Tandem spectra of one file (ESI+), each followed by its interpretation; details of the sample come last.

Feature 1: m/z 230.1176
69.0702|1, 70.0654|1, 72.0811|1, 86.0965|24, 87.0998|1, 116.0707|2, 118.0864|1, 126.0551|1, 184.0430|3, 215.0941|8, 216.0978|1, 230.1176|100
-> Ion C14H16NO2+, likely [M+H]+ of C14H15NO2; structure open. tR 0.7 min.

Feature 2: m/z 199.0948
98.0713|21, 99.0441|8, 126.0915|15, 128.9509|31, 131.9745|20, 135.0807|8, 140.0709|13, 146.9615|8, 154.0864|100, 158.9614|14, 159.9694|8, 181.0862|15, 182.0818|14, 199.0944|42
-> Tentative composition C8H16NaO4+. This ion alone may not settle the call. Some main peaks are unassigned, so the spectrum may be mixed. tR 0.7 min.

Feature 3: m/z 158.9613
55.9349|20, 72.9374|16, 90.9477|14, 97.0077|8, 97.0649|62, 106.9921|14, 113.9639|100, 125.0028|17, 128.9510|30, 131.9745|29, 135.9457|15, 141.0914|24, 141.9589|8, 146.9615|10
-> Reads as inorganic or metal-containing ion. (p = 0.80). tR 0.7 min.

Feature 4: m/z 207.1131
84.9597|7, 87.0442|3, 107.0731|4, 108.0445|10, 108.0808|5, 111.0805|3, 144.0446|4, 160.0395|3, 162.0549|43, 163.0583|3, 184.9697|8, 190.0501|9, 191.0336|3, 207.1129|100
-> Ion C11H15N2O2+, likely [M+H]+ of C11H14N2O2; structure open. (p = 0.78). tR 0.7 min.
Peaks:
207.1129 C11H15N2O2+ (precursor)
162.0549 C9H8NO2+ (loss of C2H7N)
144.0446 C9H6NO+ (loss of C2H9NO)
111.0805 C7H11O+ (loss of C4H4N2O)
108.0808 C7H10N+ (loss of C4H5NO2)
108.0445 C6H6NO+ (loss of C5H9NO)
87.0442 C4H7O2+ (loss of C7H8N2)
Possible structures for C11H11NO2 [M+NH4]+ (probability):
ethyl 3-(cyanomethyl)benzoate, CCOC(=O)c1cccc(CC#N)c1: 0.13
not listed: 0.87

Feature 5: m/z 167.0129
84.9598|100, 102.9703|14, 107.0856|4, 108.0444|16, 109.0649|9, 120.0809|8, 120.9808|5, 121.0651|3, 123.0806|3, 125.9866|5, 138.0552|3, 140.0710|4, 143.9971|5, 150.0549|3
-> Likely calcium adduct ion: CaC5H7N2O2+. (p = 0.54). tR 0.7 min.

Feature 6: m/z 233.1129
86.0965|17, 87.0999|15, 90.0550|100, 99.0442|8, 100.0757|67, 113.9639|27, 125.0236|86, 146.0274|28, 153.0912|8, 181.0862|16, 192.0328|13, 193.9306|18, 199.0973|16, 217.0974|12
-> Tentative composition C9H17N2O5+. (p = 0.59). tR 0.7 min.
Peaks:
125.0236 C6H5O3+ (loss of C3H12N2O2)
100.0757 C5H10NO+ (loss of C4H7NO4)
99.0442 C5H7O2+ (loss of C4H10N2O3)
90.0550 C3H8NO2+ (loss of C6H9NO3)
86.0965 C5H12N+ (loss of C4H5NO5)

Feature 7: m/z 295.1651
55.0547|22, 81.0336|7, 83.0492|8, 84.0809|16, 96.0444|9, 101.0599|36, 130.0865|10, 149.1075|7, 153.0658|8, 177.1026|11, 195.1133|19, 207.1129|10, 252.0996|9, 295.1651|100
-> Ion C15H23N2O4+, likely [M+H]+ of C15H22N2O4; structure open. (p = 0.76). tR 0.7 min.
Peaks:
295.1651 C15H23N2O4+ (precursor)
207.1129 C11H15N2O2+ (loss of C4H8O2)
195.1133 C10H15N2O2+ (loss of C5H8O2)
177.1026 C10H13N2O+ (loss of C5H10O3)
153.0658 C7H9N2O2+ (loss of C8H14O2)
149.1075 C9H13N2+ (loss of C6H10O4)
130.0865 C6H12NO2+ (loss of C9H11NO2)
101.0599 C5H9O2+ (loss of C10H14N2O2)
96.0444 C5H6NO+ (loss of C10H17NO3)
84.0809 C5H10N+
83.0492 C5H7O+
81.0336 C5H5O+
55.0547 C4H7+

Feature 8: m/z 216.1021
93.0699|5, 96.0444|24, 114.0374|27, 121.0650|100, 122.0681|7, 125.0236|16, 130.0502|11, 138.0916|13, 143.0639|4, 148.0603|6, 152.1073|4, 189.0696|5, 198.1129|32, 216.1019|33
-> Tentative composition C13H14NO2+. (p = 0.62). tR 0.7 min.
Peaks:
216.1019 C13H14NO2+ (precursor)
121.0650 C8H9O+ (loss of C5H5NO)
96.0444 C5H6NO+ (loss of C8H8O)
93.0699 C7H9+ (loss of C6H5NO2)

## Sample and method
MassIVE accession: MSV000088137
